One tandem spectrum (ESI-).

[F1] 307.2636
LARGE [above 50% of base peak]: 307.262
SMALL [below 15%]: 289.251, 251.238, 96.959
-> Best ion formula, uncertain: C20H35O2-. This scan alone may not settle the call.

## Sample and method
Species named by the depositors: Rattus norvegicus
Acquired on: Thermo Q Exactive HF-X Orbitrap
Method: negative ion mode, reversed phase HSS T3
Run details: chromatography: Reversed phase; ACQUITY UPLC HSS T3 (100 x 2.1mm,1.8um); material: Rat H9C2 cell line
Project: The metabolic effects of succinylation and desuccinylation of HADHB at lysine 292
